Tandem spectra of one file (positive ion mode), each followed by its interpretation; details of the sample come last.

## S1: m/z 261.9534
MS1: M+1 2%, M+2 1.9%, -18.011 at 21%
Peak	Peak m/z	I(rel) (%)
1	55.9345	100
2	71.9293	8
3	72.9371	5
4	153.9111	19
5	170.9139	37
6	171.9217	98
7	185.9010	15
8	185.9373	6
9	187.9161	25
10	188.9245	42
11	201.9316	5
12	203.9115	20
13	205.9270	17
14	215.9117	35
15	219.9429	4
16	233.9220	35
Reads as inorganic or metal-containing ion. Elutes at 13.4 min. Collision energy 60.

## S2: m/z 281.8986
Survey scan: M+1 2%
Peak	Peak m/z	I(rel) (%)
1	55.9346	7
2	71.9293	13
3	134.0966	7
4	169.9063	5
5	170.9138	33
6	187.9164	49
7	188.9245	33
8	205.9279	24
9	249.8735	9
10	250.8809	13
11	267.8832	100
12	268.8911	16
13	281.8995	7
Reads as inorganic or metal-containing ion. Elutes at 13.4 min. Collision energy 60.

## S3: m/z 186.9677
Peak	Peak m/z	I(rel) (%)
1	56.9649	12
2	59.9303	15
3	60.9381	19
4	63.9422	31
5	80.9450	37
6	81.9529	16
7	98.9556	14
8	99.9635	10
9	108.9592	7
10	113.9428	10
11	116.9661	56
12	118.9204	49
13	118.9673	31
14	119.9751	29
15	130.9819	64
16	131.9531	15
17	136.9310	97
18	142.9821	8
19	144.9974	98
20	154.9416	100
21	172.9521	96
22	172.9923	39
Reads as inorganic or metal-containing ion. The spectrum may be mixed. Elutes at 13.4 min. Collision energy 60.

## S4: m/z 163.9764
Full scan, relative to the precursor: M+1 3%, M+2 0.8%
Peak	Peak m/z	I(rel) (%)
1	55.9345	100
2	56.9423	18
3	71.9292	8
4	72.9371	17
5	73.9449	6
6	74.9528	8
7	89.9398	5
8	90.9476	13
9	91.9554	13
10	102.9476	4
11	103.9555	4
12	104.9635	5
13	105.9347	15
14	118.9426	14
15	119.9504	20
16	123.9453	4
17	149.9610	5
Reads as inorganic or metal-containing ion. Elutes at 13.4 min. Collision energy 60.

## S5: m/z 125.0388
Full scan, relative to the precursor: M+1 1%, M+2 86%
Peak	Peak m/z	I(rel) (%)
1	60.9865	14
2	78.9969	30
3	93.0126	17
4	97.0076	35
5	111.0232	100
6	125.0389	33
Probably not a sample metabolite as such: aluminium adduct ion, AlC2H10O4+. Elutes at 13.4 min. Collision energy 60.

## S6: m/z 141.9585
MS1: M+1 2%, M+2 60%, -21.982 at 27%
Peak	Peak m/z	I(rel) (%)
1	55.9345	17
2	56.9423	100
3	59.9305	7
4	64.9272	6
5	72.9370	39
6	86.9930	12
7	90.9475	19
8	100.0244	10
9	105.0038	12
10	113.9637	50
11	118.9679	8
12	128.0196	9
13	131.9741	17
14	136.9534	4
Reads as inorganic or metal-containing ion. Elutes at 13.4 min. Collision energy 60.

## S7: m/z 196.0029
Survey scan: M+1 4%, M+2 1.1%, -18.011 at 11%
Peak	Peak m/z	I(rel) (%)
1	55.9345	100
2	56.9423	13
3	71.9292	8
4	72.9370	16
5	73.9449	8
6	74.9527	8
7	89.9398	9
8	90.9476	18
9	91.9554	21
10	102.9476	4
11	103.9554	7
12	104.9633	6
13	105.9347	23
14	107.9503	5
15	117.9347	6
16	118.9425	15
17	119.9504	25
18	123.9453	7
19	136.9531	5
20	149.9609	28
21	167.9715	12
Reads as inorganic or metal-containing ion. Elutes at 13.4 min. Collision energy 60.

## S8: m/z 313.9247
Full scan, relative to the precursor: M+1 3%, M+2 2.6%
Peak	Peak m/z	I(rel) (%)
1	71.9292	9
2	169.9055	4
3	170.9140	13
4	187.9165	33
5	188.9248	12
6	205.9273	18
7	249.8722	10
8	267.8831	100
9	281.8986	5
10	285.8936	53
Reads as inorganic or metal-containing ion. Elutes at 13.4 min. Collision energy 60.

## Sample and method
Acquired on: Thermo Q Exactive Orbitrap
Material: cytokinins mix
Run type: standard
Method: positive mode
Sample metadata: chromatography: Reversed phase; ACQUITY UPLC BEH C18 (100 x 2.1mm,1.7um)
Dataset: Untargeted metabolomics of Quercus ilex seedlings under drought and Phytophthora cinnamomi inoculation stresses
